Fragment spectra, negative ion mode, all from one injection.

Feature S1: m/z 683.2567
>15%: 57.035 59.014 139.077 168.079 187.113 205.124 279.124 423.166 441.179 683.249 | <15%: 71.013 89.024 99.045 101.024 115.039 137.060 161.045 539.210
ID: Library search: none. No formula scored well. Small ions: 101.024 C4H5O3-, 99.045 C5H7O2-, 89.024 C3H5O3-, 71.013 C3H3O2-, 59.014 C2H3O2-, 57.035 C3H5O-. Energy setting: 27.5.

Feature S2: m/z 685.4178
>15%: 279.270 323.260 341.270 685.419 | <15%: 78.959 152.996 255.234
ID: Best ion formula, uncertain: C36H61O12-. Energy setting: 27.5.
Annotated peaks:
685.419 C36H61O12- precursor
341.270 C20H37O4-
323.260 C20H35O3-
279.270 C19H35O-
255.234 C16H31O2-

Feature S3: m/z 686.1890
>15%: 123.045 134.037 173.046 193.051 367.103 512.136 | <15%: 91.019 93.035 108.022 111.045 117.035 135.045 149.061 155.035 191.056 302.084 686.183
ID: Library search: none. Ranked ion formulas (unconfirmed): C36H32NO13-, score 0.52. If right, neutral C36H33NO13, [M-H]-. Under C36H32NO13-: fragments: 512.136 C29H22NO8-, 367.103 C17H19O9-, 193.051 C10H9O4-, 191.056 C7H11O6-, 173.046 C7H9O5-, 155.035 C7H7O4-, 149.061 C9H9O2-, 123.045 C7H7O2-, 117.035 C8H5O-, 111.045 C6H7O2-, 93.035 C6H5O-. Energy setting: 27.5.

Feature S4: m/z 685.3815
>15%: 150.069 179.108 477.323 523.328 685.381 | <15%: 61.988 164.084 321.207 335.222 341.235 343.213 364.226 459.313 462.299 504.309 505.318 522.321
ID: Best ion formula, uncertain: C35H57O13-. Energy setting: 27.5.
Annotated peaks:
685.381 C35H57O13- precursor
523.328 C29H47O8-
505.318 C29H45O7-
477.323 C28H45O6-
459.313 C28H43O5-
343.213 C18H31O6-
179.108 C11H15O2-
150.069 C9H10O2-•

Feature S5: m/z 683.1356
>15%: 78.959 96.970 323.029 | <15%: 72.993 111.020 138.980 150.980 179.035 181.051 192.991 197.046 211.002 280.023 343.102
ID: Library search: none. No formula scored well. Small ions: 111.020 C4H3N2O2-, 72.993 C2HO3-. Energy setting: 27.5.

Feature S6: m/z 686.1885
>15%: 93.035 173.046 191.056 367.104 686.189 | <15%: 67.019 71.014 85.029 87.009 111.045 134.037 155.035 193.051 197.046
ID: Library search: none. Ranked ion formulas (unconfirmed): C36H32NO13-, score 0.57. If right, neutral C36H33NO13, [M-H]-. Under C36H32NO13-: peaks explained: 367.104 C17H19O9-, 197.046 C9H9O5-, 193.051 C10H9O4-, 191.056 C7H11O6-, 173.046 C7H9O5-, 111.045 C6H7O2-, 93.035 C6H5O-, 87.009 C3H3O3-, 67.019 C4H3O-. Energy setting: 27.5.

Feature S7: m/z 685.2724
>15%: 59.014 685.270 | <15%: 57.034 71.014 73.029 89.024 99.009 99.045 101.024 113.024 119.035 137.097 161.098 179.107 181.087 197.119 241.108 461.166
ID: Best ion formula, uncertain: C32H45O16-. Energy setting: 27.5.
Annotated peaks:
685.270 C32H45O16- precursor
241.108 C12H17O5-
197.119 C11H17O3-
181.087 C10H13O3-
137.097 C9H13O-
119.035 C4H7O4-
113.024 C5H5O3-
101.024 C4H5O3-
99.045 C5H7O2-
99.009 C4H3O3-
89.024 C3H5O3-
71.014 C3H3O2-
59.014 C2H3O2-
57.034 C3H5O-

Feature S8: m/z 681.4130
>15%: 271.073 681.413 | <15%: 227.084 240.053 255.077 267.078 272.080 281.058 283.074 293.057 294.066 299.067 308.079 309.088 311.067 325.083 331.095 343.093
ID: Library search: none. Ranked ion formulas (unconfirmed): C39H57N2O8-, score 0.09. Energy setting: 27.5.

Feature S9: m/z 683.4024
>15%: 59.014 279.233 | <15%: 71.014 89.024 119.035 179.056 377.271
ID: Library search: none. Ranked ion formulas (unconfirmed): C36H59O12-, score 0.57. Under C36H59O12-: assigned ions: 279.233 C18H31O2-, 89.024 C3H5O3-, 59.014 C2H3O2-. Energy setting: 27.5.

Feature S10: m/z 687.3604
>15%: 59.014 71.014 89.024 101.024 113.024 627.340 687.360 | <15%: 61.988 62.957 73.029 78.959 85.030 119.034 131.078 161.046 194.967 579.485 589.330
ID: Best ion formula, uncertain: C34H55O14-. Energy setting: 27.5.
Annotated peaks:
687.360 C34H55O14- precursor
627.340 C32H51O12-
161.046 C6H9O5-
119.034 C4H7O4-
113.024 C5H5O3-
101.024 C4H5O3-
89.024 C3H5O3-
85.030 C4H5O2-
73.029 C3H5O2-
71.014 C3H3O2-
59.014 C2H3O2-

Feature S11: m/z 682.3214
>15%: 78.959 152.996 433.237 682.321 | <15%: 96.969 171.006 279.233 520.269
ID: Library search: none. Ranked ion formulas (unconfirmed): C30H53NO14P-, score 0.76. Under C30H53NO14P-: fragment formulas: 433.237 C21H38O7P-, 152.996 C3H6O5P-, 78.959 O3P-. Energy setting: 27.5.

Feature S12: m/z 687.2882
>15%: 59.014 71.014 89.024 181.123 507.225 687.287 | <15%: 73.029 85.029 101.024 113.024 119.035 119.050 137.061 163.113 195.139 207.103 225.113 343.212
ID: Best ion formula, uncertain: C32H47O16-. Energy setting: 27.5.
Annotated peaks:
687.287 C32H47O16- precursor
507.225 C26H35O10-
225.113 C12H17O4-
207.103 C12H15O3-
195.139 C12H19O2-
181.123 C11H17O2-
163.113 C11H15O-
119.050 C8H7O-
119.035 C4H7O4-
113.024 C5H5O3-
101.024 C4H5O3-
89.024 C3H5O3-
85.029 C4H5O2-
71.014 C3H3O2-
59.014 C2H3O2-

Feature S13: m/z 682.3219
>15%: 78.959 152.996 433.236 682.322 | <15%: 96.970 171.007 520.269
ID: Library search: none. Ranked ion formulas (unconfirmed): C30H53NO14P-, score 0.55. If right, neutral C30H54NO14P, [M-H]-. Under C30H53NO14P-: peaks explained: 433.236 C21H38O7P-, 171.007 C3H8O6P-, 152.996 C3H6O5P-, 78.959 O3P-. Energy setting: 27.5.

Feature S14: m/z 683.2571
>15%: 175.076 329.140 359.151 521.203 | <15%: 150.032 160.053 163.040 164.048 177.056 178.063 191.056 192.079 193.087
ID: Tentatively Clemastanin B, COc1cc(CC2COC(c3ccc(OC4OC(CO)C(O)C(O)C4O)c(OC)c3)C2CO)ccc1OC1OC(CO)C(O)C(O)C1O or a related isomer (C32H44O16, [M-H]-). Likely class: Lignan glycosides. Energy setting: 27.5.
Ranked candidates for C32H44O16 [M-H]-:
Clemastanin B, COc1cc(CC2COC(c3ccc(OC4OC(CO)C(O)C(O)C4O)c(OC)c3)C2CO)ccc1OC1OC(CO)C(O)C(O)C1O (65%)
COc1cc(CC2COCC2C(O)c2ccc(OC3OC(CO)C(O)C(O)C3O)c(OC)c2)ccc1OC1OC(CO)C(O)C(O)C1O (6%)
something else (29%)
Annotated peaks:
521.203 C26H33O11-
359.151 C20H23O6-
329.140 C19H21O5-
193.087 C11H13O3-
178.063 C10H10O3-•
177.056 C10H9O3-
175.076 C11H11O2-

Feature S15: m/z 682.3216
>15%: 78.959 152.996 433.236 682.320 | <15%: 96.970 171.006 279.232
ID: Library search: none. Ranked ion formulas (unconfirmed): C30H53NO14P-, score 0.70. Under C30H53NO14P-: peaks explained: 433.236 C21H38O7P-, 152.996 C3H6O5P-, 78.959 O3P-. Energy setting: 27.5.

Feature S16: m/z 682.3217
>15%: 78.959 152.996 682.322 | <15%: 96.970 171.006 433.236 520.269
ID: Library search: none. Ranked ion formulas (unconfirmed): C30H53NO14P-, score 0.72. Under C30H53NO14P-: peaks explained: 433.236 C21H38O7P-, 171.006 C3H8O6P-, 152.996 C3H6O5P-, 78.959 O3P-. Energy setting: 27.5.

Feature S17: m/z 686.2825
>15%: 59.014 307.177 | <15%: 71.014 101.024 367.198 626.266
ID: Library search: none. Ranked ion formulas (unconfirmed): C35H44NO13-, score 0.58. If right, neutral C35H45NO13, [M-H]-. Under C35H44NO13-: main product ions: 367.198 C16H31O9-, 307.177 C14H27O7-, 101.024 C4H5O3-, 71.014 C3H3O2-, 59.014 C2H3O2-. Energy setting: 27.5.

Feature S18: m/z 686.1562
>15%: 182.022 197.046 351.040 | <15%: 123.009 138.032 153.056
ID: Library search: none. Ranked ion formulas (unconfirmed): C28H32NO19-, score 0.77. If right, neutral C28H33NO19, [M-H]-. Under C28H32NO19-: fragments: 197.046 C9H9O5-, 153.056 C8H9O3-. Energy setting: 27.5.

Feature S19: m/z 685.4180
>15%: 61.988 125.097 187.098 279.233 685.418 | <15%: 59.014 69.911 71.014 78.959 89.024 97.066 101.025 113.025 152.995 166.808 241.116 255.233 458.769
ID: Best ion formula, uncertain: C36H61O12-. Energy setting: 27.5.
Annotated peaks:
685.418 C36H61O12- precursor
279.233 C18H31O2-
255.233 C16H31O2-
187.098 C9H15O4-
125.097 C8H13O-
97.066 C6H9O-
71.014 C3H3O2-
59.014 C2H3O2-

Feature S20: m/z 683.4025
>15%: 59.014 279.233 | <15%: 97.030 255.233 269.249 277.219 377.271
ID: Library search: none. Ranked ion formulas (unconfirmed): C36H59O12-, score 0.62. Under C36H59O12-: assigned ions: 279.233 C18H31O2-, 269.249 C17H33O2-, 59.014 C2H3O2-. Energy setting: 27.5.

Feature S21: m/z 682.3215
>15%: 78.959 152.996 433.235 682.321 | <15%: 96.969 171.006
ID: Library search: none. Ranked ion formulas (unconfirmed): C30H53NO14P-, score 0.76. Under C30H53NO14P-: fragment formulas: 433.235 C21H38O7P-, 152.996 C3H6O5P-, 78.959 O3P-. Energy setting: 27.5.

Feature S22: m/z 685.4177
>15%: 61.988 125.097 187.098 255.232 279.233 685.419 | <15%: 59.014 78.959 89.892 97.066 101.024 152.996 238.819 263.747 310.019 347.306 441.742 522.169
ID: Best ion formula, uncertain: C36H61O12-. Energy setting: 27.5.
Annotated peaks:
685.419 C36H61O12- precursor
279.233 C18H31O2-
255.232 C16H31O2-
187.098 C9H15O4-
125.097 C8H13O-
101.024 C4H5O3-
97.066 C6H9O-
59.014 C2H3O2-

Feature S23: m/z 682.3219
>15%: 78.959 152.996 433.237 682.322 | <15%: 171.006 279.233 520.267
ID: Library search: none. Ranked ion formulas (unconfirmed): C30H53NO14P-, score 0.56. Under C30H53NO14P-: peaks explained: 433.237 C21H38O7P-, 152.996 C3H6O5P-, 78.959 O3P-. Energy setting: 27.5.

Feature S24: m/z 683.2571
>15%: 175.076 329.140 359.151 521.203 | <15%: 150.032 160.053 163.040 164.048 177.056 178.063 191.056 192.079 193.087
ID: Tentatively Clemastanin B, COc1cc(CC2COC(c3ccc(OC4OC(CO)C(O)C(O)C4O)c(OC)c3)C2CO)ccc1OC1OC(CO)C(O)C(O)C1O or a related isomer (C32H44O16, [M-H]-). Likely class: Lignan glycosides. Energy setting: 27.5.
Ranked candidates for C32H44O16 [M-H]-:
Clemastanin B, COc1cc(CC2COC(c3ccc(OC4OC(CO)C(O)C(O)C4O)c(OC)c3)C2CO)ccc1OC1OC(CO)C(O)C(O)C1O (65%)
COc1cc(CC2COCC2C(O)c2ccc(OC3OC(CO)C(O)C(O)C3O)c(OC)c2)ccc1OC1OC(CO)C(O)C(O)C1O (6%)
something else (29%)
Annotated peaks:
521.203 C26H33O11-
359.151 C20H23O6-
329.140 C19H21O5-
193.087 C11H13O3-
178.063 C10H10O3-•
177.056 C10H9O3-
175.076 C11H11O2-

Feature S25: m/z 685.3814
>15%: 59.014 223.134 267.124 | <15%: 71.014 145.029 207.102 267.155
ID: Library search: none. Ranked ion formulas (unconfirmed): C35H57O13-, score 0.85; C36H53N4O9-, score 0.14. Under C35H57O13-: assigned ions: 267.124 C14H19O5-, 223.134 C13H19O3-, 145.029 C9H5O2-, 59.014 C2H3O2-. Energy setting: 27.5.

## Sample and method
Species named by the depositors: Coptis chinensis
Acquired on: Q Exactive
Study: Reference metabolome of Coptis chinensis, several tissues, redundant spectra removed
